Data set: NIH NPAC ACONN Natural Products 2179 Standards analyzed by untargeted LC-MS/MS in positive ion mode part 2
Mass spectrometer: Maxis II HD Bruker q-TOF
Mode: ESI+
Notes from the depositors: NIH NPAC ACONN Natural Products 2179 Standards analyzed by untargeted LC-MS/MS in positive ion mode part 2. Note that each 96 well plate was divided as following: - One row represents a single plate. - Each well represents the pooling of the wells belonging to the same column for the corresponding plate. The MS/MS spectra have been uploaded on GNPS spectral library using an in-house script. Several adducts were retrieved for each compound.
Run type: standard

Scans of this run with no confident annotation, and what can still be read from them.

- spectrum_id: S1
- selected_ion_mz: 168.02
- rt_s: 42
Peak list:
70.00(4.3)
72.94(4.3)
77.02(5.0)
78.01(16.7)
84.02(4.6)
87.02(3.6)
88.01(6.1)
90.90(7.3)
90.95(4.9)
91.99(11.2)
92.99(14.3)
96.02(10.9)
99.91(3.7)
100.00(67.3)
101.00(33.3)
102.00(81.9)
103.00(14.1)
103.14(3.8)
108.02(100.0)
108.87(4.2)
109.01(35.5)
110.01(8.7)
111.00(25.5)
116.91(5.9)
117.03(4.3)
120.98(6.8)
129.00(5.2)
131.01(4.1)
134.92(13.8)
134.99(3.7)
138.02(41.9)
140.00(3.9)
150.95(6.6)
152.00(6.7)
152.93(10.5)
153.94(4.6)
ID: Reads as magnesium adduct ion (MgC5H8N2OS+).

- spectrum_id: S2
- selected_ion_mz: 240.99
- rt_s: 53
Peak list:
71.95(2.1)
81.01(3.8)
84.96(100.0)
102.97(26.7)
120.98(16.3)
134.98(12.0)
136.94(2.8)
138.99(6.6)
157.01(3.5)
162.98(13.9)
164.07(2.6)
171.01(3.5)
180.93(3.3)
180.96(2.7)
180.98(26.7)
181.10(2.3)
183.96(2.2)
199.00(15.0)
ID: Likely inorganic or metal-containing ion.

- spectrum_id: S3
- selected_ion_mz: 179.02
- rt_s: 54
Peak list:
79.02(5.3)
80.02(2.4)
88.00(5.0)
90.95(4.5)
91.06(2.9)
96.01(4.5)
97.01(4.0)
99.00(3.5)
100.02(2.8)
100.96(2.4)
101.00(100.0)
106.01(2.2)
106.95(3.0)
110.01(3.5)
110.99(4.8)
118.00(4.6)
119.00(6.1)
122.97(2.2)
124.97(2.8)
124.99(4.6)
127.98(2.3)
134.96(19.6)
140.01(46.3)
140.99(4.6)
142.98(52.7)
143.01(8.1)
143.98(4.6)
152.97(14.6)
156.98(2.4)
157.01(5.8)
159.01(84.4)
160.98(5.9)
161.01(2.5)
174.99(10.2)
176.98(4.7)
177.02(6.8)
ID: Likely inorganic or metal-containing ion. This scan alone may not settle the call.

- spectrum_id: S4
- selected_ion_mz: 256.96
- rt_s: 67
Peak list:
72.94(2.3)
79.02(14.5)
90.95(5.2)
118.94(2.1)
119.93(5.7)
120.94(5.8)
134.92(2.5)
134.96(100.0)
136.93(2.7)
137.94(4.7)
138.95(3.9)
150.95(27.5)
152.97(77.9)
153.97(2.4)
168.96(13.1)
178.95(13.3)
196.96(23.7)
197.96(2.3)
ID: Likely inorganic or metal-containing ion.

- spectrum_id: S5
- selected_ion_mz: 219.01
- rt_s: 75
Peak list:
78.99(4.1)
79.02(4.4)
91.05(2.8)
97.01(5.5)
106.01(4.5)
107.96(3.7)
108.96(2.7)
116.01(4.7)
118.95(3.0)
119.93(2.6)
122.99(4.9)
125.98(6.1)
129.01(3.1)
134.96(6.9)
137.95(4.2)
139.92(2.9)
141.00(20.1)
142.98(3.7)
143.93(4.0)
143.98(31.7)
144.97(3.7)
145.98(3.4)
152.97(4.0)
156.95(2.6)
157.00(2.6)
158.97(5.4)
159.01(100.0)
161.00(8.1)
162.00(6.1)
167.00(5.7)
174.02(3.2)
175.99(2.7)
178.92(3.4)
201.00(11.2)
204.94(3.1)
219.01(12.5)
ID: Likely inorganic or metal-containing ion. This scan alone may not settle the call.

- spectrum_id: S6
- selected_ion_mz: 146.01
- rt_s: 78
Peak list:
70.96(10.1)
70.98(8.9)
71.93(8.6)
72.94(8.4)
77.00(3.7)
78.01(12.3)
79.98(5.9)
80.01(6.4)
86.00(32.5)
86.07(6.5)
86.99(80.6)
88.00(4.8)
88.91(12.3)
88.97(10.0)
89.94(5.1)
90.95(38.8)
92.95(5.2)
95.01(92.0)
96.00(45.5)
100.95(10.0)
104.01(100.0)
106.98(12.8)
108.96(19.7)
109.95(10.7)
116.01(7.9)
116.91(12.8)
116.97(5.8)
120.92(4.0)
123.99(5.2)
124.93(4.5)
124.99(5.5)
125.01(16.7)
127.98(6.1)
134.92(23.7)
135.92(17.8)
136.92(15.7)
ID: Likely inorganic or metal-containing ion. This scan alone may not settle the call.

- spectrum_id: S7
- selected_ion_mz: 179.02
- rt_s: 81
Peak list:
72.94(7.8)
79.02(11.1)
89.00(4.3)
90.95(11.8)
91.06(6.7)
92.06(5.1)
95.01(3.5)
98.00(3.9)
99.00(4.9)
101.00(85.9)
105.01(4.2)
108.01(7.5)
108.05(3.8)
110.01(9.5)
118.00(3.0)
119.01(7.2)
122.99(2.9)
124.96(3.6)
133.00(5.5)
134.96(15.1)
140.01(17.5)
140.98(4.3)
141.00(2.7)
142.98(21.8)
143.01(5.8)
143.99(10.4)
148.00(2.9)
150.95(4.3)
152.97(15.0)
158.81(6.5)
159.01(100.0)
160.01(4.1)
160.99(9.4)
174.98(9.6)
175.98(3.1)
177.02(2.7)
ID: Tentative composition C4H12NaO2S2+. This scan alone may not settle the call.

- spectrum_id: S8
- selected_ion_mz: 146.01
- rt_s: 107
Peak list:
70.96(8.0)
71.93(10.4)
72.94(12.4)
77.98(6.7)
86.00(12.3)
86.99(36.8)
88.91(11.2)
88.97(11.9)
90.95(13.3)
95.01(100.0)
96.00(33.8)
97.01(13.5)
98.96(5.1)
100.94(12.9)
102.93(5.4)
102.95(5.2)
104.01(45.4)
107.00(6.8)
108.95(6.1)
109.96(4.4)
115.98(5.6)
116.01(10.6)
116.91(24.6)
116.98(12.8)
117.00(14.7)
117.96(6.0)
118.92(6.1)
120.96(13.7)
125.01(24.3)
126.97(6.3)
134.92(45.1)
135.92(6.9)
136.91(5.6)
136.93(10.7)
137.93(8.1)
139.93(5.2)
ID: Likely inorganic or metal-containing ion. This scan alone may not settle the call.

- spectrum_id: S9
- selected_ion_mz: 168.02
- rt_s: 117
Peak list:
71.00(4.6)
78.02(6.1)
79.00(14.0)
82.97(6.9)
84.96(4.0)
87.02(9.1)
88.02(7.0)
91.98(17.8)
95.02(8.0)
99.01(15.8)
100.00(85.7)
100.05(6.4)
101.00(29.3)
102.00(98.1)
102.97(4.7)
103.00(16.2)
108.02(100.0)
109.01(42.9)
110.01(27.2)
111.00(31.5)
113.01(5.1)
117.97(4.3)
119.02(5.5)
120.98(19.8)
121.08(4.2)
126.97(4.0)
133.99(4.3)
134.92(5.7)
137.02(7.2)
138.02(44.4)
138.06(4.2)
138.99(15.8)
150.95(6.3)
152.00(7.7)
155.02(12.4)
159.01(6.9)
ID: Reads as magnesium adduct ion (MgC5H8N2OS+).

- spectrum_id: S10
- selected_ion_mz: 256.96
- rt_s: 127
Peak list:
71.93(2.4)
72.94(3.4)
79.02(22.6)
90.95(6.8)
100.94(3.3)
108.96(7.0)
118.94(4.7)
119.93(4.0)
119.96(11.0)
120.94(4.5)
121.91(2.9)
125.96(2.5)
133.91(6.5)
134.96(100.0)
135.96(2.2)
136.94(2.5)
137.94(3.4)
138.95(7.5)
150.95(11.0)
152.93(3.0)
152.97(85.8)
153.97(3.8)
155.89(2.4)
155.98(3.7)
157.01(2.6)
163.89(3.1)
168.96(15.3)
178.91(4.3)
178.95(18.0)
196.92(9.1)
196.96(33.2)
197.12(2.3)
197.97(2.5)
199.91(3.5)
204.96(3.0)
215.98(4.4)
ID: Likely inorganic or metal-containing ion.

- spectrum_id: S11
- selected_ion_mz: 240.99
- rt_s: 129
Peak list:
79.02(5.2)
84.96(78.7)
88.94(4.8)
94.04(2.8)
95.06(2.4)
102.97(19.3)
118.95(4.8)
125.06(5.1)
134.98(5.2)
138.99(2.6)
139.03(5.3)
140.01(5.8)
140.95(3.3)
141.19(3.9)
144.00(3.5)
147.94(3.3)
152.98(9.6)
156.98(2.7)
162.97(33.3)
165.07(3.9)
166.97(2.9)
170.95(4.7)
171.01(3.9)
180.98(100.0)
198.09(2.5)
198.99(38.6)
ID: Likely inorganic or metal-containing ion.

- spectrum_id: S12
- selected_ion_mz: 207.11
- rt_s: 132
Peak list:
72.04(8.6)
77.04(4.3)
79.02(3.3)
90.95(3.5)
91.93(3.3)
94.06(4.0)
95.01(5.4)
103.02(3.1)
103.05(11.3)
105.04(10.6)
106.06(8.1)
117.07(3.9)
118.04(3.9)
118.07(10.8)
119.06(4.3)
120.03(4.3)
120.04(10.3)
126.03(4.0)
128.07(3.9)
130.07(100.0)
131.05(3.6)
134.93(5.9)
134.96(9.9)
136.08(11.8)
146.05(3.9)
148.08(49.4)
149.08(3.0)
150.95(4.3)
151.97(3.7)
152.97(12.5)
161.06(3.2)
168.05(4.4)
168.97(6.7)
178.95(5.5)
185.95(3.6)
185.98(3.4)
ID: Tentative composition C11H15N2O2+.

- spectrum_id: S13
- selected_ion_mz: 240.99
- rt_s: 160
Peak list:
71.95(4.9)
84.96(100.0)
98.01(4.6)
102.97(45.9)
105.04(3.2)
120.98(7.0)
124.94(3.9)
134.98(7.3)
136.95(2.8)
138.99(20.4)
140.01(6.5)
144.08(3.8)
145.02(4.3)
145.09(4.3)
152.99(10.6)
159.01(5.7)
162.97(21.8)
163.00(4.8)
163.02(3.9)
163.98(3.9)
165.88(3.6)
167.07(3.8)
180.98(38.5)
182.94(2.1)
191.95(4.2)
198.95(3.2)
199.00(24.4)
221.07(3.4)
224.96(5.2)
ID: Likely inorganic or metal-containing ion.

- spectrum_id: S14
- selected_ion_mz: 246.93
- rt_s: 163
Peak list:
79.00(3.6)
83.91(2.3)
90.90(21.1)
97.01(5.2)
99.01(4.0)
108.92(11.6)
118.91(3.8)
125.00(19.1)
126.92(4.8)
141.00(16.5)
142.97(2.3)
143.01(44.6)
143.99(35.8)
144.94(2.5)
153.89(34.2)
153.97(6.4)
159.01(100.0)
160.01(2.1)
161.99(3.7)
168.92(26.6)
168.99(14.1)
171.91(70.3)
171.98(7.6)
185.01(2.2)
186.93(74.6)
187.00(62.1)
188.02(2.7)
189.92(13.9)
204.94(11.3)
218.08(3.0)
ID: Likely inorganic or metal-containing ion. This scan alone may not settle the call.

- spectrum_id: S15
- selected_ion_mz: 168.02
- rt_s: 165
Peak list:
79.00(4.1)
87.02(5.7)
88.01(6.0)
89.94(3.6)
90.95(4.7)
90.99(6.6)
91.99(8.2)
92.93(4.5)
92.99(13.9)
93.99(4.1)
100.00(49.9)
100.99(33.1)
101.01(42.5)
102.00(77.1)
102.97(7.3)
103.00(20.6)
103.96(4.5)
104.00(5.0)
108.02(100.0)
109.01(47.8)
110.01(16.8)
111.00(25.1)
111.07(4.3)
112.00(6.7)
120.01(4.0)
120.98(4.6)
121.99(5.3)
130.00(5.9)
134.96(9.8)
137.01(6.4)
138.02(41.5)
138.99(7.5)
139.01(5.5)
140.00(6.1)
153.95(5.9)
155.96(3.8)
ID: Reads as magnesium adduct ion (MgC5H8N2OS+).
